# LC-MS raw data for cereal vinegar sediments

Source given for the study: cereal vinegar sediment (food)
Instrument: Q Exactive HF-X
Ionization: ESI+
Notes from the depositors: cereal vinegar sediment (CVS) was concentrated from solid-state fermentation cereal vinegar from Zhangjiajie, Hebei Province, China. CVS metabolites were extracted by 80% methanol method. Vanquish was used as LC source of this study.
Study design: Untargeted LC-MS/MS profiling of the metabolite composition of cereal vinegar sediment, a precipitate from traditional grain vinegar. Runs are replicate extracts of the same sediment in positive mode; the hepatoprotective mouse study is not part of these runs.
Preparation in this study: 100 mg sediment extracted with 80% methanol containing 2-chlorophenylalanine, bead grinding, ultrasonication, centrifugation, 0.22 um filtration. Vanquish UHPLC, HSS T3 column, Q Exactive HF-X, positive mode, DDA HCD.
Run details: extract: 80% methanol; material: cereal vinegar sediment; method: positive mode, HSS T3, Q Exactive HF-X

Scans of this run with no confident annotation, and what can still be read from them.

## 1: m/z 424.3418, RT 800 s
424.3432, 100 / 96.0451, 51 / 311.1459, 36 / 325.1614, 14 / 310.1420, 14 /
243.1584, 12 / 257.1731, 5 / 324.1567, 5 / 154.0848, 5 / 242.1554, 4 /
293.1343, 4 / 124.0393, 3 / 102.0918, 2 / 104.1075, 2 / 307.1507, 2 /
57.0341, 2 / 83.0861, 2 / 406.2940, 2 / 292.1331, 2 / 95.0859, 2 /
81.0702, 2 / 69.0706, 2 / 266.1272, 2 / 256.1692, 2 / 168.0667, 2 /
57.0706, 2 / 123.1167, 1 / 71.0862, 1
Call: Fragments: 124.0393 C6H6NO2+, 96.0451 C5H6NO+. Ion formula probably C25H46NO4+.

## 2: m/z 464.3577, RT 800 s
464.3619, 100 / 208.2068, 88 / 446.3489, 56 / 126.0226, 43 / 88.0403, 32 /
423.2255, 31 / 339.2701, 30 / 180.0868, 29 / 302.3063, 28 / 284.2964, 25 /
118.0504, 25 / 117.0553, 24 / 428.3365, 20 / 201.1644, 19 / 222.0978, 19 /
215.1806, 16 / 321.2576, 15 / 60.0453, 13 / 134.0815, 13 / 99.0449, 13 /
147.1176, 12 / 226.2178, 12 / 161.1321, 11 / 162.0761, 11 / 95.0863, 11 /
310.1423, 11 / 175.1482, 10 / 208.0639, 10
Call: Mass differences fit H2O to 446.3489, C6H10O5 to 302.3063, C6H12O6 to 284.2964. C24H50NO7+; most likely C24H49NO7 as [M+H]+. No structure assigned. Confidence 0.88.

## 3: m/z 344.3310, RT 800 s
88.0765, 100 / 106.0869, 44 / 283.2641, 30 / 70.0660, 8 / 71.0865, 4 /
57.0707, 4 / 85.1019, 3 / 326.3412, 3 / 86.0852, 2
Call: By mass alone: 106.0869 C4H12NO2+, 88.0765 C4H10NO+, 70.0660 C4H8N+. No confident formula. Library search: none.

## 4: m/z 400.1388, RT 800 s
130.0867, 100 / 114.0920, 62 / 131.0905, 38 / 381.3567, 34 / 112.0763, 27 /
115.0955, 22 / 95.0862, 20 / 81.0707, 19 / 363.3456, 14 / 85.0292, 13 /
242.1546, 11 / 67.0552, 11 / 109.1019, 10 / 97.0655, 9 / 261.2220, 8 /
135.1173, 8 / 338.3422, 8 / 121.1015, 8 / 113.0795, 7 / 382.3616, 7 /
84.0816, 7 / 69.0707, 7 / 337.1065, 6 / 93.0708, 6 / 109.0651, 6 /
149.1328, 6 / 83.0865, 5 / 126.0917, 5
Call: By mass alone: 130.0867 C6H12NO2+, 114.0920 C6H12NO+, 112.0763 C6H10NO+. No confident formula. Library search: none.

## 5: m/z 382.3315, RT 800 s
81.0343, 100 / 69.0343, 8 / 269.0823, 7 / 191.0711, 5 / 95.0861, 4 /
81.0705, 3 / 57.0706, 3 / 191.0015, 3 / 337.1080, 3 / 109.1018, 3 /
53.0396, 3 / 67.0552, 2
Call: Tentatively furan-2-ylmethyl octadecanoate, CCCCCCCCCCCCCCCCCC(=O)OCc1ccco1 or a related isomer (C23H40O3, [M+NH4]+). Likely class: Fatty Acyls. Confidence 0.50.
Candidates for C23H40O3 [M+NH4]+, with the chance of each: furan-2-ylmethyl octadecanoate, CCCCCCCCCCCCCCCCCC(=O)OCc1ccco1 0.35 | something else 0.65

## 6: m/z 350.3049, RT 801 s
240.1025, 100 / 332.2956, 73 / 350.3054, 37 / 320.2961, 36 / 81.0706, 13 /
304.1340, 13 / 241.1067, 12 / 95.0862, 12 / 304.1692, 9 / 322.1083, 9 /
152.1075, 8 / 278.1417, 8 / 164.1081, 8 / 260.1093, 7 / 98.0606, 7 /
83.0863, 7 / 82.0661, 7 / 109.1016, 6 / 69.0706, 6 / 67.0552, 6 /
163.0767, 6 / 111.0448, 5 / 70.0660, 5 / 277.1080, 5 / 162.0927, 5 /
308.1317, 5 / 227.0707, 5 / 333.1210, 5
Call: Mass differences fit H2O to 332.2956, CH2O to 320.2961. The ion is C22H40NO2+. Confidence 0.98.

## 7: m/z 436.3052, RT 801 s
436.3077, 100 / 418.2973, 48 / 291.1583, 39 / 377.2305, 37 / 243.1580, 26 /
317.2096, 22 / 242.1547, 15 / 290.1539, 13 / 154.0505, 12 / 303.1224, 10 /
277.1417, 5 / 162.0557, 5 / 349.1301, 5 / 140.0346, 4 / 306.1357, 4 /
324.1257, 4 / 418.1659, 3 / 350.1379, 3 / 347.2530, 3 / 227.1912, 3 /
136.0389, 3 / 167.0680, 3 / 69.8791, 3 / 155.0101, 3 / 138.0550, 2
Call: Mass differences fit H2O to 418.2973. By mass alone: 154.0505 C7H8NO3+, 140.0346 C6H6NO3+. No confident formula. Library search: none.

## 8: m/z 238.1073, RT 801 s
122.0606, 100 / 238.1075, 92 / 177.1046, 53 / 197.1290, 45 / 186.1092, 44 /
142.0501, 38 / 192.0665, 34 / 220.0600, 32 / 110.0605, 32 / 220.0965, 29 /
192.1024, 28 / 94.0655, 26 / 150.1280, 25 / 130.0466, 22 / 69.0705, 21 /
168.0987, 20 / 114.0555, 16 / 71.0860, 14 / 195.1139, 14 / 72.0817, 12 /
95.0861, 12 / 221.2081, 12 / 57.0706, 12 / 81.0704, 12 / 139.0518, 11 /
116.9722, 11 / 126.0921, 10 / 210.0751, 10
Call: Mass differences fit CH2O2 to 192.1024, C2H6O to 192.0665. Fragments: 142.0501 C6H8NO3+, 122.0606 C7H8NO+. C12H16NO4+; most likely C12H15NO4 as [M+H]+. No structure assigned. Confidence 0.81.

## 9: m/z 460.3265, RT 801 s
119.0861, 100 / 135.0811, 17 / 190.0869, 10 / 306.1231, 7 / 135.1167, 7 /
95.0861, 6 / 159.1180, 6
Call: Main product ions: 135.0811 C9H11O+, 119.0861 C9H11+. Ion formula probably C24H46NO7+. Confidence 0.66.

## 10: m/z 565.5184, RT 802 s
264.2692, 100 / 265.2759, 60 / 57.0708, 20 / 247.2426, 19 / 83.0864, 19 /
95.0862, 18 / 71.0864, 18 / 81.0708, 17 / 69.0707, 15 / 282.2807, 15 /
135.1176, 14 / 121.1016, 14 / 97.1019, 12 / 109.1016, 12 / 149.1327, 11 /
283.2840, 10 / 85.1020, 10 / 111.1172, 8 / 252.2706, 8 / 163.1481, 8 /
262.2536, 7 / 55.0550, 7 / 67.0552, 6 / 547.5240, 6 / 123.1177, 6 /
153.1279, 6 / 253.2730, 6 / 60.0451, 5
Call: Ion formula probably C36H69O4+. A better scan would help confirm this. Confidence 0.84.

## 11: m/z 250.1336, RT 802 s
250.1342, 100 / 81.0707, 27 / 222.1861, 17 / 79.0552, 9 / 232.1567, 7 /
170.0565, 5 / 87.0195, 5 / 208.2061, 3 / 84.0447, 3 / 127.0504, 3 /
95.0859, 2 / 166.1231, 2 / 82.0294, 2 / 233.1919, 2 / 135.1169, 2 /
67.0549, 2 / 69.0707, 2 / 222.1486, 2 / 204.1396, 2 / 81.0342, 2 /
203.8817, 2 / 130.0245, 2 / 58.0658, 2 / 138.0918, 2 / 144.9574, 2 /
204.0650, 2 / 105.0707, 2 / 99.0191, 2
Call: By mass alone: 95.0859 C7H11+, 84.0447 C4H6NO+, 81.0707 C6H9+. No confident formula. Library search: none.

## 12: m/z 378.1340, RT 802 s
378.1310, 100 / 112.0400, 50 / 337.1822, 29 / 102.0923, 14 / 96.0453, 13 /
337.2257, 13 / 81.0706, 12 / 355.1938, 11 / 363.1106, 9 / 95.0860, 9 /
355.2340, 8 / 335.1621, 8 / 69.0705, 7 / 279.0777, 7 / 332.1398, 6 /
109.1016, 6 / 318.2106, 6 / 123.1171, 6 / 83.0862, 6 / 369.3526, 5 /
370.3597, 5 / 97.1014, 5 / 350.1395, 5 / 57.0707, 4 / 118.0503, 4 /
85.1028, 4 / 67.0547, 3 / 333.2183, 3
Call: By mass alone: 112.0400 C5H6NO2+, 102.0923 C5H12NO+, 96.0453 C5H6NO+. No confident formula. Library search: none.

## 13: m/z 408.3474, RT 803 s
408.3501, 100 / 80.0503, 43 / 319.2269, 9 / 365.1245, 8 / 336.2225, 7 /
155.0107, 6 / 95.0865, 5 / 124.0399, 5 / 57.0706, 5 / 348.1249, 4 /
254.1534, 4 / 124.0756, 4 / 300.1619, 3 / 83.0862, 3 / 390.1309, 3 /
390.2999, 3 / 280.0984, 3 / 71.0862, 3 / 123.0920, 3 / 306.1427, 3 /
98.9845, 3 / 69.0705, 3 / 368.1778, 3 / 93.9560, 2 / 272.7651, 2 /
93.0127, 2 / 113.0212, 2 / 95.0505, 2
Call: By mass alone: 124.0399 C6H6NO2+, 80.0503 C5H6N+, 57.0706 C4H9+. Formula candidates: C25H46NO3+ (31% of fragment height). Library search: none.

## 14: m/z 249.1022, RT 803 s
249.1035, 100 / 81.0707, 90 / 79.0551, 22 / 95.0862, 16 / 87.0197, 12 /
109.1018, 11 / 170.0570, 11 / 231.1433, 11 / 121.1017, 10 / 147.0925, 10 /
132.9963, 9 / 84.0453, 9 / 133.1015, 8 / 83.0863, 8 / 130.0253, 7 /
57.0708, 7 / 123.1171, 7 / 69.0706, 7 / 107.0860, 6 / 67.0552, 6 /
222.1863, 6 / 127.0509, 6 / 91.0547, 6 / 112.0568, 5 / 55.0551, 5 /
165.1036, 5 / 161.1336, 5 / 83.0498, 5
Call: Formula candidates: C16H13N2O+ (62% of fragment height). The first would be C16H12N2O as [M+H]+. Under C16H13N2O+: fragment formulas: 84.0453 C4H6NO+, 79.0551 C6H7+. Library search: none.

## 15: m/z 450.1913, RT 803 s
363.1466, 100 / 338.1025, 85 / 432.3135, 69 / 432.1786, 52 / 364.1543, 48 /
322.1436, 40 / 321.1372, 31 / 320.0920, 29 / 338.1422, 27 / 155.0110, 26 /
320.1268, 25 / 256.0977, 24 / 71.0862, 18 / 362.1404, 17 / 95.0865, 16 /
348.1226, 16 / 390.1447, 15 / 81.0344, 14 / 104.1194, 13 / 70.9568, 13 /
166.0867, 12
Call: By mass alone: 95.0865 C7H11+, 81.0344 C5H5O+, 71.0862 C5H11+. No confident formula. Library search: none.

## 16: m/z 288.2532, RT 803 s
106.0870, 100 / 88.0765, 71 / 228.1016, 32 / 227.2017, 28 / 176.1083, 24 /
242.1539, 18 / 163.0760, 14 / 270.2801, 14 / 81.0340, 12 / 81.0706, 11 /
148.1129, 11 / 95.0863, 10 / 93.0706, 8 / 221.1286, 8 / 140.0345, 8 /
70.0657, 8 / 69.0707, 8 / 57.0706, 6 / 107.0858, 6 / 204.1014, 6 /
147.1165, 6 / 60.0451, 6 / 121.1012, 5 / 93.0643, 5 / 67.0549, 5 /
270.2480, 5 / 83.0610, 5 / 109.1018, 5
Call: Fragments: 227.2017 C14H27O2+, 106.0870 C4H12NO2+, 88.0765 C4H10NO+. Tentatively Lauryl diethanolamide, CCCCCCCCCCCC(=O)N(CCO)CCO or a related isomer (C16H33NO3, [M+H]+). Likely class: Fatty Acyls. Confidence 0.62.
Candidates for C16H33NO3 [M+H]+, with the chance of each: Lauryl diethanolamide, CCCCCCCCCCCC(=O)N(CCO)CCO 0.62 | something else 0.38

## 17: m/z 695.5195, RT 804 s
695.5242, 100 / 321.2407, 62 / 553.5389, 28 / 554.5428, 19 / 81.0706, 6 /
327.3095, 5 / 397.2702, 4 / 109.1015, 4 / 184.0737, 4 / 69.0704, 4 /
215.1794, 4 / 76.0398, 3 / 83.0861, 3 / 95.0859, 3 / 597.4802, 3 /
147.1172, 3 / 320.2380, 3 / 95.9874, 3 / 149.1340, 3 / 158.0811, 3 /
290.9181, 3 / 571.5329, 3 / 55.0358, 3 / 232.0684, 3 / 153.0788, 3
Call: By mass alone: 109.1015 C8H13+, 81.0706 C6H9+, 69.0704 C5H9+. No confident formula. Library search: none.

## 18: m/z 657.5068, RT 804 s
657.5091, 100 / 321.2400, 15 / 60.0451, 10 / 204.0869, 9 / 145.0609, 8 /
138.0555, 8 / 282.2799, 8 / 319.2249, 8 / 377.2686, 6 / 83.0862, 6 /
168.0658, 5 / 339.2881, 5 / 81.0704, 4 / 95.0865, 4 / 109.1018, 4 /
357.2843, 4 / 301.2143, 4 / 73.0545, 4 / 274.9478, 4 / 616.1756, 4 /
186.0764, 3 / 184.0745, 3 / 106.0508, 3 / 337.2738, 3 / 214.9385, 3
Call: By mass alone: 145.0609 C5H9N2O3+, 138.0555 C7H8NO2+, 60.0451 C2H6NO+. No confident formula. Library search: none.

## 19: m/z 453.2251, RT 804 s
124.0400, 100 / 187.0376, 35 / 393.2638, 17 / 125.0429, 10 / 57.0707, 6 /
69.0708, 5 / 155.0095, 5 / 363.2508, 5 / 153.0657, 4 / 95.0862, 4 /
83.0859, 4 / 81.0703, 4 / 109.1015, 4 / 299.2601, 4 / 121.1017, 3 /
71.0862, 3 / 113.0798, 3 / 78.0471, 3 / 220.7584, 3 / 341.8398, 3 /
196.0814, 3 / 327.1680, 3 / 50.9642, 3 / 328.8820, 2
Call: By mass alone: 124.0400 C6H6NO2+, 57.0707 C4H9+. No confident formula. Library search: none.
